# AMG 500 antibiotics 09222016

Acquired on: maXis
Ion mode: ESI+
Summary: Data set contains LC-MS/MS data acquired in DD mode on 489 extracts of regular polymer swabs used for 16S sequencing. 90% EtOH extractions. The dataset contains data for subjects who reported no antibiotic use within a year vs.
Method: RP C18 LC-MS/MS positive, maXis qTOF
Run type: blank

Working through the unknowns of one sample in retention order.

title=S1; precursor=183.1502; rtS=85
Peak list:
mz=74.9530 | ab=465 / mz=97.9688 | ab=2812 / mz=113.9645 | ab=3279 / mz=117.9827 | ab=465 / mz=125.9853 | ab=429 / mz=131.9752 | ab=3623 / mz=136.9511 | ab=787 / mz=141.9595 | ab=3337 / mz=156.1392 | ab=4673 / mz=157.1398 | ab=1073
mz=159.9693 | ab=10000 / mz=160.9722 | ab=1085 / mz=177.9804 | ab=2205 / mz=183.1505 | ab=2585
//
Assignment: Likely inorganic or metal-containing ion. Confidence 0.80.

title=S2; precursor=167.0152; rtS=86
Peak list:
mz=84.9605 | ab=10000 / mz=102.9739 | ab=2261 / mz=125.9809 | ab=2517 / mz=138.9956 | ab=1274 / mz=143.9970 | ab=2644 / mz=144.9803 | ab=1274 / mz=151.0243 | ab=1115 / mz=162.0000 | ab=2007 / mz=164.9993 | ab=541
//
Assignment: Likely inorganic or metal-containing ion. Confidence 0.80.

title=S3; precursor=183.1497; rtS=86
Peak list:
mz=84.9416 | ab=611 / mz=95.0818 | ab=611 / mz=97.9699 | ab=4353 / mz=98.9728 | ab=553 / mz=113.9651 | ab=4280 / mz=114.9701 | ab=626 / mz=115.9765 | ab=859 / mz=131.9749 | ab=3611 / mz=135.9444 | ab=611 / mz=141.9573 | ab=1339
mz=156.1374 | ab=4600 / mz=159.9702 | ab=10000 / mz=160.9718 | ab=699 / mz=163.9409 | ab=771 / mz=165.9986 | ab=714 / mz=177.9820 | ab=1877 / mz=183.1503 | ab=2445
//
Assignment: The ion is C10H19N2O+. A better scan would help confirm this. Some main peaks are unassigned, so the spectrum may be mixed.

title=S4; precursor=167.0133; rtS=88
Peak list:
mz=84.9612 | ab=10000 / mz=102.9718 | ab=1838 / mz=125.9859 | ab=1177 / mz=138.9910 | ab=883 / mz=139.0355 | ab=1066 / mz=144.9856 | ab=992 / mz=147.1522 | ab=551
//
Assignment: Likely inorganic or metal-containing ion. Confidence 0.80.

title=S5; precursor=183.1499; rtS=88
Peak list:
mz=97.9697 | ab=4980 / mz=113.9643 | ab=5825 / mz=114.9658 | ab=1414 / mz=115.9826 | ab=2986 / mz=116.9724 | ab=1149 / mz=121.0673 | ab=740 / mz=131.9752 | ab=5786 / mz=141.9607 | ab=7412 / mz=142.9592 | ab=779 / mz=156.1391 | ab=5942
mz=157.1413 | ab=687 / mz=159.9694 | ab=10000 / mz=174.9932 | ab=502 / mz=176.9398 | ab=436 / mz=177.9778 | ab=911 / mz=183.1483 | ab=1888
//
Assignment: Tentative composition C10H19N2O+. A better scan would help confirm this. Some main peaks are unassigned, so the spectrum may be mixed.

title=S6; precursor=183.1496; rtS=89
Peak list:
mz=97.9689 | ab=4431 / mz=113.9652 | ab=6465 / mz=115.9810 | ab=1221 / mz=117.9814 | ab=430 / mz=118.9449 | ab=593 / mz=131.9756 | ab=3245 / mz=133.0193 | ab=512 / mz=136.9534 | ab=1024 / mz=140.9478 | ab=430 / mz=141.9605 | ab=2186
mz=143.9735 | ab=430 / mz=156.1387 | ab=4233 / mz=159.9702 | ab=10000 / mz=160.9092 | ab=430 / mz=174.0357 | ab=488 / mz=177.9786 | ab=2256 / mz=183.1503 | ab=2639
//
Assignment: Tentative composition C10H19N2O+. A better scan would help confirm this. Some main peaks are unassigned, so the spectrum may be mixed.

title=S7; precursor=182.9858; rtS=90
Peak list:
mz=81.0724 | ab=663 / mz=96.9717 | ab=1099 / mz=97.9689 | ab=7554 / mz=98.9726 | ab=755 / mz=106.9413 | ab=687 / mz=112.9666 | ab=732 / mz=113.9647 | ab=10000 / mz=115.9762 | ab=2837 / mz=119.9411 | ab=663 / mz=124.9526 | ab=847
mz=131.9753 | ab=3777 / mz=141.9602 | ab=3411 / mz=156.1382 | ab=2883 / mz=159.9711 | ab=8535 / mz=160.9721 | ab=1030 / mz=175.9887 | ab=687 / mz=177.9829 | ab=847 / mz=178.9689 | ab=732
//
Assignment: Likely inorganic or metal-containing ion. Confidence 0.80.

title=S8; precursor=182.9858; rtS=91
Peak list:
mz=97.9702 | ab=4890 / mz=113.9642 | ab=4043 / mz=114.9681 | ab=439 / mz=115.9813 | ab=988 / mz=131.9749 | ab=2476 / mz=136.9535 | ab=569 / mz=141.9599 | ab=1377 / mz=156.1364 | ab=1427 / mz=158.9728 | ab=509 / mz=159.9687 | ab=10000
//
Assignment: Likely inorganic or metal-containing ion. Confidence 0.80.

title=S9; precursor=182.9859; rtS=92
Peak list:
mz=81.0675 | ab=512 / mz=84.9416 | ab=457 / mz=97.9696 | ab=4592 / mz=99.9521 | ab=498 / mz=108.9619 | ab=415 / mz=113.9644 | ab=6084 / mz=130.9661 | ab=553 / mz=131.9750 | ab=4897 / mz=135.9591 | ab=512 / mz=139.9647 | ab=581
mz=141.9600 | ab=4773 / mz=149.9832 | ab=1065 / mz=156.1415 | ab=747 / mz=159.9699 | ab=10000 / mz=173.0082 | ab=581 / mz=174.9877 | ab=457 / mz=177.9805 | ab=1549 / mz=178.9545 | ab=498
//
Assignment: Likely inorganic or metal-containing ion. Confidence 0.80.

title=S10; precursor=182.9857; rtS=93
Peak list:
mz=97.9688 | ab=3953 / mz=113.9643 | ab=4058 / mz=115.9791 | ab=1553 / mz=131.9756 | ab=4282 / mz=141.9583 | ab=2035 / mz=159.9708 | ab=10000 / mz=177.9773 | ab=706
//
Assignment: Likely inorganic or metal-containing ion. Confidence 0.80.

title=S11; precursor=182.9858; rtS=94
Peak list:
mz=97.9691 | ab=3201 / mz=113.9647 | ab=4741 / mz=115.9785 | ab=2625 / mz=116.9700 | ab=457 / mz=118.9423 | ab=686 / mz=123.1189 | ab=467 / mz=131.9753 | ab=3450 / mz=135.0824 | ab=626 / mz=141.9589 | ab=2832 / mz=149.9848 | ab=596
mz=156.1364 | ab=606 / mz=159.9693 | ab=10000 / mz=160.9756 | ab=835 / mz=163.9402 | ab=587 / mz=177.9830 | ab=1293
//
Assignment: Likely inorganic or metal-containing ion. Confidence 0.80.

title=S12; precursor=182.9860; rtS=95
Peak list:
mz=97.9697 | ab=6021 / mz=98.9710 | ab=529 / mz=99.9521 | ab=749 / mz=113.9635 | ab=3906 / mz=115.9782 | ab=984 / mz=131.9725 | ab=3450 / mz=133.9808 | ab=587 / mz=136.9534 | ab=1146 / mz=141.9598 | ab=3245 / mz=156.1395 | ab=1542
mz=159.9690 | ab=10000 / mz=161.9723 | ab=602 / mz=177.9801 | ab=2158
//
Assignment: Likely inorganic or metal-containing ion. Confidence 0.80.

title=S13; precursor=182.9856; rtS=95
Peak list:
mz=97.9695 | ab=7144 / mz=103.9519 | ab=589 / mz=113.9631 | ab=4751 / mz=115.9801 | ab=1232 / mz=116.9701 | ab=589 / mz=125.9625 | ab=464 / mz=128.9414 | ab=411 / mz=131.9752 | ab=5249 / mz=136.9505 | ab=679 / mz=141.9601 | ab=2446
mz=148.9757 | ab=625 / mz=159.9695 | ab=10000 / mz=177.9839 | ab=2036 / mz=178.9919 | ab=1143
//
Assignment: Likely inorganic or metal-containing ion. Confidence 0.80.

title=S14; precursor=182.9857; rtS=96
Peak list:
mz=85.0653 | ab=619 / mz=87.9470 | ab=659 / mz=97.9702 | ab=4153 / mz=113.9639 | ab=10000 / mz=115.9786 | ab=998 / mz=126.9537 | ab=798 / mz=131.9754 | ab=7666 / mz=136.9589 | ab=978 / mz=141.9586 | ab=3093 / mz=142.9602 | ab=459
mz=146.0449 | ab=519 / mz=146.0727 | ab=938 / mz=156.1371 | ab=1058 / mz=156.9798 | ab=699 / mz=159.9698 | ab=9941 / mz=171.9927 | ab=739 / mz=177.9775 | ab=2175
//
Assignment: Likely inorganic or metal-containing ion. Confidence 0.80.

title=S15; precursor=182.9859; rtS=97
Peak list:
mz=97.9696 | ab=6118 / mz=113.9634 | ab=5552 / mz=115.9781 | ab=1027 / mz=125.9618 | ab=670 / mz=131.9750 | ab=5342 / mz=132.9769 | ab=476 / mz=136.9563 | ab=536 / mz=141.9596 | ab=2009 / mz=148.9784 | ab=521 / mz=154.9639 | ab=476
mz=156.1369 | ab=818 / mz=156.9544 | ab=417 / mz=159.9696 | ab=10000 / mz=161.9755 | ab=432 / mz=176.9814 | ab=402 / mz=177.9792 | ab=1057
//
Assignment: Likely inorganic or metal-containing ion. Confidence 0.80.

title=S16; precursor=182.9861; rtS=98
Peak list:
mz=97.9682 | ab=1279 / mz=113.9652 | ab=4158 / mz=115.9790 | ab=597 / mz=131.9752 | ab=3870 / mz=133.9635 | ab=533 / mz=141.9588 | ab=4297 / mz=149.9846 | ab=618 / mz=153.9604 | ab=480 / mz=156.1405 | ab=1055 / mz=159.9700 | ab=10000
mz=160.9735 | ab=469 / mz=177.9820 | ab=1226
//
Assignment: Likely inorganic or metal-containing ion. Confidence 0.80.

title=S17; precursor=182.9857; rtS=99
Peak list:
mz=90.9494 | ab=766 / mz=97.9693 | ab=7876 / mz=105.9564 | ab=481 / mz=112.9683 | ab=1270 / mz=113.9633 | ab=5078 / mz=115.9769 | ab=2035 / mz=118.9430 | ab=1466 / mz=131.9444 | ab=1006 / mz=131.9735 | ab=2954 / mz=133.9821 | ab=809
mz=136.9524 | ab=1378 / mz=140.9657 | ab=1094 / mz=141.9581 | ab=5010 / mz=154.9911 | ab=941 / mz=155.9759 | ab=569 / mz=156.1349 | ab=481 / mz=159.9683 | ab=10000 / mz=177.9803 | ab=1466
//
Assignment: Likely inorganic or metal-containing ion. Confidence 0.80.

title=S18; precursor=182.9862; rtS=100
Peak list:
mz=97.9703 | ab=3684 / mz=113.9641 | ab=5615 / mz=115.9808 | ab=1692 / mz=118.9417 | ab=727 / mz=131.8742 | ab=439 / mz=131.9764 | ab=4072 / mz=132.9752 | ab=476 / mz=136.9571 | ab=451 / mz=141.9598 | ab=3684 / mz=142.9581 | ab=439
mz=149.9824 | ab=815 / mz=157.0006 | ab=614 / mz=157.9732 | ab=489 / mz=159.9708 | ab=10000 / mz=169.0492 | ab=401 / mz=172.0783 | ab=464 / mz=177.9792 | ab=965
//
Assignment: Likely inorganic or metal-containing ion. Confidence 0.80.

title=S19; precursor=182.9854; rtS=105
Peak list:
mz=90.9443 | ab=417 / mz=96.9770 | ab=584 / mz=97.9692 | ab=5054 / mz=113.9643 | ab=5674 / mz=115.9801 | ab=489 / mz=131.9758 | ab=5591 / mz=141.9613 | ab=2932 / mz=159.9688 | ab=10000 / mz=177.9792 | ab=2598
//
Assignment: Likely inorganic or metal-containing ion. Confidence 0.80.

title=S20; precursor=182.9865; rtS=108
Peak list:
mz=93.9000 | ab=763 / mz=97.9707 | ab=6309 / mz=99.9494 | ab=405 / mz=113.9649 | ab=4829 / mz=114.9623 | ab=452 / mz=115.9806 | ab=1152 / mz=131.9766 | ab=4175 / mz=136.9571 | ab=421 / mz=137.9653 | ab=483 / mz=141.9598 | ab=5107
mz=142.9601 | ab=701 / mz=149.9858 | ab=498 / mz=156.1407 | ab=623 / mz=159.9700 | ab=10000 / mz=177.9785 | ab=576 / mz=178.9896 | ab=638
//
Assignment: Likely inorganic or metal-containing ion. Confidence 0.80.

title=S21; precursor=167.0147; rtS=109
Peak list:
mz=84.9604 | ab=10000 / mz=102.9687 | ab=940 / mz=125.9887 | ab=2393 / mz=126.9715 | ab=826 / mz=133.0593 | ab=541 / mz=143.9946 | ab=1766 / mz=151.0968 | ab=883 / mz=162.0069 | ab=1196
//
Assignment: Probably not a sample metabolite as such: manganese adduct ion, MnC6H10NO+. Confidence 0.63.

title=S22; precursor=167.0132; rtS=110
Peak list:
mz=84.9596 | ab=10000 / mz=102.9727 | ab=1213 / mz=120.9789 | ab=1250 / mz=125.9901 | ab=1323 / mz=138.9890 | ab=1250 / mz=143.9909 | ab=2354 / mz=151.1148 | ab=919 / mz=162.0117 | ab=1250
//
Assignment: Likely inorganic or metal-containing ion. Confidence 0.80.

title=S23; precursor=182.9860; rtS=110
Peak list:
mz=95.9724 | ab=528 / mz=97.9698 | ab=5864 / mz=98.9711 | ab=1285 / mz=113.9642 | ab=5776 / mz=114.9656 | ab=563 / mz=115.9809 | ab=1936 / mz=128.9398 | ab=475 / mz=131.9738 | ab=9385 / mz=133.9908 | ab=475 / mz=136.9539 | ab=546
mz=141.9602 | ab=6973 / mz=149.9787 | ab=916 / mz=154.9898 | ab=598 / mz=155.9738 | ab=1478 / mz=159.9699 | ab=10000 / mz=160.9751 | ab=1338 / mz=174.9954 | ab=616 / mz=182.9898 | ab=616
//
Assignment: Likely inorganic or metal-containing ion. Confidence 0.80.

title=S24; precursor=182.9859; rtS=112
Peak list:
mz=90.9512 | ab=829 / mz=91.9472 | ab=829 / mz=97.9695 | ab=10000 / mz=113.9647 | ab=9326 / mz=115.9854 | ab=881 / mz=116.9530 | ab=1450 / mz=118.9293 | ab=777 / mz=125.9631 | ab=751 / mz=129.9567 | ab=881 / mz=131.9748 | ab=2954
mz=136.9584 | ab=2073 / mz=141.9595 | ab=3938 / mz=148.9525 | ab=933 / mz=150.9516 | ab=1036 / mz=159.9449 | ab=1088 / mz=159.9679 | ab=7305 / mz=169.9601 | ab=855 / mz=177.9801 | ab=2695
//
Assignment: Likely inorganic or metal-containing ion. Confidence 0.80.

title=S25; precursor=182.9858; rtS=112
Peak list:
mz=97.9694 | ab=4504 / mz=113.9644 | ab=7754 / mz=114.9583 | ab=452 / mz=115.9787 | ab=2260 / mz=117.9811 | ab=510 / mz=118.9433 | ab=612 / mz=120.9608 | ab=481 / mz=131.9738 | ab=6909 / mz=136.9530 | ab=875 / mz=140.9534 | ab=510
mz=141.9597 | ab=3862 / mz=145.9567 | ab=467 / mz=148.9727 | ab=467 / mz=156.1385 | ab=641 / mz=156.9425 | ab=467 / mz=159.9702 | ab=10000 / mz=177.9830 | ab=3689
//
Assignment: Likely inorganic or metal-containing ion. Confidence 0.80.
